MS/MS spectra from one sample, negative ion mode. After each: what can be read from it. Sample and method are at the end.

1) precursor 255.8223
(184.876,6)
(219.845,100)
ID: Likely inorganic or metal-containing ion. tR 116 s. Energy setting: 35.

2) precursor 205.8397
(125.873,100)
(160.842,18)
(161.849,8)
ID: Likely inorganic or metal-containing ion. tR 117 s. Energy setting: 35.

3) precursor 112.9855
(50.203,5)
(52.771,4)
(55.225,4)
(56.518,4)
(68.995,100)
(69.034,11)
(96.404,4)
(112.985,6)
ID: Likely Trifluoroacetic acid, O=C(O)C(F)(F)F (C2HF3O2, [M-H]-). Likely class: Carboxylic acids and derivatives. A better scan would help confirm this. tR 117 s. Energy setting: 35.
Candidates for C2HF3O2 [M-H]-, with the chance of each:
  Trifluoroacetic acid, O=C(O)C(F)(F)F: 0.77
  other: 0.23
Peak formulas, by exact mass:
  68.995 CF3- loss of CO2
  112.985 C2F3O2- (precursor)

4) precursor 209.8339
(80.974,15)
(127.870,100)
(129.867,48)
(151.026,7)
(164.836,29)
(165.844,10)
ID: Likely inorganic or metal-containing ion. tR 117 s. Energy setting: 35.

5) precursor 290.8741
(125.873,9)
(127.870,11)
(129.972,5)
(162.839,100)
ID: Likely inorganic or metal-containing ion. tR 118 s. Energy setting: 35.

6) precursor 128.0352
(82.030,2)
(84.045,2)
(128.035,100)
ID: The ion is C5H6NO3-. tR 118 s. Energy setting: 35.
Peak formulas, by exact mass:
  82.030 C4H4NO- loss of CH2O2
  84.045 C4H6NO- loss of CO2
  128.035 C5H6NO3- (precursor)

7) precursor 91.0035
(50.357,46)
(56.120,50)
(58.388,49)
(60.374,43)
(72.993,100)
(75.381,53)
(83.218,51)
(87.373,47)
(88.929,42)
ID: Ion formula probably C2H3O4-. A better scan would help confirm this. Some main peaks are unassigned, so the spectrum may be mixed. tR 118 s. Energy setting: 35.

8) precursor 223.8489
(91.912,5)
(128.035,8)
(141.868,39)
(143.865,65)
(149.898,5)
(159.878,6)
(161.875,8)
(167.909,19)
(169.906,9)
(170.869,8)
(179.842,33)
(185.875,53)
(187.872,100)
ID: Likely inorganic or metal-containing ion. tR 119 s. Energy setting: 35.

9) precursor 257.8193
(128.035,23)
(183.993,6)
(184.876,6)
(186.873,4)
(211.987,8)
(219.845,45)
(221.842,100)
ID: Likely inorganic or metal-containing ion. tR 119 s. Energy setting: 35.

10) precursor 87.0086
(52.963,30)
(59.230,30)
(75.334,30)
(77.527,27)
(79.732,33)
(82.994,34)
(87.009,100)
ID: Ion formula probably C3H3O3-. Another ion of the same compound would help confirm this. Some main peaks are unassigned, so the spectrum may be mixed. tR 119 s. Energy setting: 35.

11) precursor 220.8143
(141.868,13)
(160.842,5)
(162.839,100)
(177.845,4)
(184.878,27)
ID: Likely inorganic or metal-containing ion. tR 120 s. Energy setting: 35.

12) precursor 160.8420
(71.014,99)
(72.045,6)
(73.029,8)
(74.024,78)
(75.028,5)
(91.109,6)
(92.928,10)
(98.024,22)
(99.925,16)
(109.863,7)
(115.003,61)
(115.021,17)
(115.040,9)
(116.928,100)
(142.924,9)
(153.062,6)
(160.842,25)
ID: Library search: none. No confident formula. The spectrum may be mixed. tR 120 s. Energy setting: 35.

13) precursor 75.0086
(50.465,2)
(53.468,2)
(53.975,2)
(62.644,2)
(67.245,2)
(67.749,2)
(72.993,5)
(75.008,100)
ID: The ion is C2H3O3-. A better scan would help confirm this. tR 120 s. Energy setting: 35.

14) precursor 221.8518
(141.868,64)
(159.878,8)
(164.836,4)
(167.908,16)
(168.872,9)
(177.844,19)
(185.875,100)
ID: Likely inorganic or metal-containing ion. tR 120 s. Energy setting: 35.

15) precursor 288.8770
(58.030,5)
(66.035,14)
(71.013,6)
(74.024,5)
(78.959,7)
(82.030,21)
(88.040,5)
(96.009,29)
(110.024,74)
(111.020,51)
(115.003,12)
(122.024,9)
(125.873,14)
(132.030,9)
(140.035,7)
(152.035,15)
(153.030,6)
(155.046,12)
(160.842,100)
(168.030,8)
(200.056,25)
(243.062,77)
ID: Likely inorganic or metal-containing ion. A better scan would help confirm this. The spectrum may be mixed. tR 121 s. Energy setting: 35.

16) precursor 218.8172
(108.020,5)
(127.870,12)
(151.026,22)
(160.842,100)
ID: Likely inorganic or metal-containing ion. tR 121 s. Energy setting: 35.

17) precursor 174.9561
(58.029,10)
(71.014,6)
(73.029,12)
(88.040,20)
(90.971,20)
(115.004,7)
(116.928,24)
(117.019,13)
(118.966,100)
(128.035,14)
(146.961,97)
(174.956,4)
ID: Likely inorganic or metal-containing ion. tR 123 s. Energy setting: 35.

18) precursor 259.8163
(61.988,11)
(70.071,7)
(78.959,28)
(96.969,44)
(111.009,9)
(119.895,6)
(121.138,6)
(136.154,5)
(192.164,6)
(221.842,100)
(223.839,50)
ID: Likely inorganic or metal-containing ion. tR 123 s. Energy setting: 35.

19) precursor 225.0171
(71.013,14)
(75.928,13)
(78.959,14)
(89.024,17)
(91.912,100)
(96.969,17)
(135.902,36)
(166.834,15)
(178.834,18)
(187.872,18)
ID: Ion formula probably C6H10O7P-. A better scan would help confirm this. Some main peaks are unassigned, so the spectrum may be mixed. tR 123 s. Energy setting: 35.

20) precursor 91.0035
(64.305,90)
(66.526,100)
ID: Ion formula probably C2H3O4-. A better scan would help confirm this. Some main peaks are unassigned, so the spectrum may be mixed. tR 123 s. Energy setting: 35.

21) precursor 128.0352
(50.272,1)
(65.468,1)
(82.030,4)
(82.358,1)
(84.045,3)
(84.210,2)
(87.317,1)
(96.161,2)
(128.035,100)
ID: The ion is C5H6NO3-. tR 124 s. Energy setting: 35.

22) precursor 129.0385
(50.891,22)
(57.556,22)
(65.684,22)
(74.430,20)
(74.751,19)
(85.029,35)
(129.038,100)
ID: Ion formula probably C5H6NO3-. What was isolated is the M+1 isotope of that ion. The spectrum may be mixed. tR 125 s. Energy setting: 35.

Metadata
Source: Homo sapiens
Instrument: Thermo Fusion Tribrid Orbitrap
Material: colon biopsy
Treatment: after FMT-AID
Clinical group: ulcerative colitis
Run details: sample source: Biopsy; chromatography: Reversed phase; ACQUITY UPLC CSH C18 (100 x 1 mm, 1.7 um); factor: Post-FMT
Data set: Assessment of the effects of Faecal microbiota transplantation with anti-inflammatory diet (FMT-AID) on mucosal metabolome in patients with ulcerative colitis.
